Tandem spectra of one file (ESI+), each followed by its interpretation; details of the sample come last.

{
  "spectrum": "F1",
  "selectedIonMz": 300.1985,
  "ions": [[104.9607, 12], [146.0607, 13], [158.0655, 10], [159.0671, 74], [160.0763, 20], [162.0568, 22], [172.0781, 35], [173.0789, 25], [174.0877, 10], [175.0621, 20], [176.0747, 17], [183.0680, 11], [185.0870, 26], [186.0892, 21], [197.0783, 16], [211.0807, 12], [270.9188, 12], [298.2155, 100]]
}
Likely calcium adduct ion: CaC18H30N+. (p = 0.54). Retention time: 258 s.

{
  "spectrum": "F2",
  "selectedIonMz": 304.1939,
  "ions": [[130.0629, 5], [158.0595, 14, "C10H8NO+"], [159.0699, 25], [160.0711, 7], [162.0558, 9, "C9H8NO2+"], [172.0784, 12], [175.0622, 7], [176.0693, 16, "C10H10NO2+"], [184.0753, 11], [186.0562, 6], [188.0707, 7, "C11H10NO2+"], [198.0912, 24], [202.0952, 4], [275.0469, 4], [286.1802, 100, "C18H24NO2+ (H2O lost)"], [287.1855, 29], [288.1812, 6], [304.1896, 22, "C18H26NO3+ (precursor)"]]
}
Tentative composition C18H26NO3+. (p = 0.61). Retention time: 233 s.

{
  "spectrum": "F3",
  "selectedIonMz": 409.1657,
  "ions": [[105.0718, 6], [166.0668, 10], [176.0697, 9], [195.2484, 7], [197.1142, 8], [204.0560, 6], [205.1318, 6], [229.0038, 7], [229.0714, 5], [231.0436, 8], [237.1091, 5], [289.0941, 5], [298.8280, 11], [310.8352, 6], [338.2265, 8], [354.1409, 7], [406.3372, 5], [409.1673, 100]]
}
Composition C22H26NaO6+; not identified further. This ion alone may not settle the call. Retention time: 241 s.

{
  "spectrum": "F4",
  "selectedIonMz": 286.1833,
  "ions": [[130.0611, 15], [145.0592, 13], [146.0605, 18, "C9H8NO+"], [156.0854, 12], [159.0675, 67], [162.0556, 18, "C9H8NO2+"], [172.0781, 25], [174.0545, 20, "C10H8NO2+"], [175.0627, 39], [183.0681, 17], [184.0773, 53, "C12H10NO+"], [185.0751, 14], [186.0833, 24], [198.0930, 46, "C13H12NO+ (C5H12O lost)"], [199.0986, 16], [240.1356, 12, "C16H18NO+ (C2H6O lost)"], [268.1727, 12, "C18H22NO+ (H2O lost)"], [286.1790, 100, "C18H24NO2+ (precursor)"]]
}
Tentatively 1-hydroxy-2-(non-1-en-1-yl)quinolin-4-one, CCCCCCCC=Cc1cc(=O)c2ccccc2n1O (C18H23NO2, [M+H]+). Class: Quinolines and derivatives. (p = 0.55). Retention time: 233 s.
Ranked candidates for C18H23NO2 [M+H]+: 1-hydroxy-2-(non-1-en-1-yl)quinolin-4-one, CCCCCCCC=Cc1cc(=O)c2ccccc2n1O (55%) | CCCCCC=CCc1c(C)c(O)c2ccccc2[n+]1[O-] (17%) | something else (28%)

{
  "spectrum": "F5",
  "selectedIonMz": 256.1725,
  "ions": [[133.0580, 5], [146.0617, 5, "C9H8NO+"], [147.0681, 16], [159.0677, 100], [160.0501, 7], [168.0773, 12], [172.0741, 42, "C11H10NO+ (C6H12 lost)"], [175.0624, 55], [176.0690, 7], [184.0765, 24, "C12H10NO+ (C5H12 lost)"], [185.0842, 19], [186.0575, 54], [188.0681, 18], [198.0811, 9], [214.1014, 6], [229.0318, 6], [234.9440, 9], [256.1688, 57, "C17H22NO+ (precursor)"]]
}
Composition C17H22NO+; not identified further. This scan alone may not settle the call. (p = 0.91). Retention time: 249 s.

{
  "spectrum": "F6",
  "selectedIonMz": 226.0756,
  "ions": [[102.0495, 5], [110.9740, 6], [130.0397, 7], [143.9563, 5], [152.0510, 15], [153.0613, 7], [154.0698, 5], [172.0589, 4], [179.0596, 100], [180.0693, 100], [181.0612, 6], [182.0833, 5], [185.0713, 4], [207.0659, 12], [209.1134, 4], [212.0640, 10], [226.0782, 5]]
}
Likely calcium adduct ion: CaC6H18O6+. This scan alone may not settle the call. (p = 0.61). Retention time: 223 s.

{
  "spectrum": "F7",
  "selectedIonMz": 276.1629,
  "ions": [[146.0606, 14, "C9H8NO+"], [147.0680, 17], [148.0683, 4], [159.0695, 16], [160.0713, 4], [162.0562, 5, "C9H8NO2+"], [172.0802, 3], [175.0623, 100], [176.0677, 11], [186.0922, 4], [188.0700, 21, "C11H10NO2+ (C5H12O lost)"], [189.0762, 7], [202.0854, 13, "C12H12NO2+ (C4H10O lost)"], [216.1044, 4], [230.1181, 3], [273.2054, 14], [274.1828, 83], [276.1602, 45, "C16H22NO3+ (precursor)"]]
}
Tentative composition C16H22NO3+. This scan alone may not settle the call. (p = 0.66). Retention time: 251 s.
Ranked candidates: 2-heptyl-1,3-dihydroxyquinolin-4-one, CCCCCCCc1c(O)c(=O)c2ccccc2n1O as [M+H]+ (9%) | 1-hydroxy-2-(7-hydroxyheptyl)quinolin-1-ium-4-ol, OCCCCCCCc1cc(O)c2ccccc2[n+]1O as [M+H]+ (7%) | 3-hydroxy-2-(7-hydroxyheptyl)-1H-quinolin-4-one, OCCCCCCCc1nc2ccccc2c(O)c1O as [M+H]+ (in silico) (7%) | something else (77%)

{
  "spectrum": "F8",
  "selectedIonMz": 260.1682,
  "ions": [[130.0676, 3], [146.0601, 18, "C9H8NO+"], [147.0676, 13], [158.0585, 2], [174.0555, 3, "C10H8NO2+ (C6H14 lost)"], [175.0632, 78], [176.0669, 11], [186.0549, 63], [187.0590, 8], [188.0696, 14, "C11H10NO2+ (C5H12 lost)"], [189.0771, 4], [200.0720, 5], [201.0766, 2], [202.0844, 6, "C12H12NO2+ (C4H10 lost)"], [258.1509, 29], [260.1656, 100, "C16H22NO2+ (precursor)"]]
}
Tentatively 2-heptyl-3-hydroxy-4(1H)-Quinolone, CCCCCCCc1nc2ccccc2c(O)c1O (C16H21NO2, [M+H]+). (p = 0.51). Retention time: 257 s.
Ranked candidates for C16H21NO2 [M+H]+: 2-heptyl-3-hydroxy-4(1H)-Quinolone, CCCCCCCc1nc2ccccc2c(O)c1O (51%) | something else (49%)

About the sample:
Organism or sample type: Pseudomonas aeruginosa
Instrument: microTOF LC
Study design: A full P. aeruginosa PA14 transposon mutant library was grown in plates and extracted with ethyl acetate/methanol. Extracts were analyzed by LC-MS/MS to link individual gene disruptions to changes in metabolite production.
Extract: ethyl acetate/methanol
Genotype: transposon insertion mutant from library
Strain: PA14
Title: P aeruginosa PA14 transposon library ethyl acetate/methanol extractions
Keywords: proteomics
Repository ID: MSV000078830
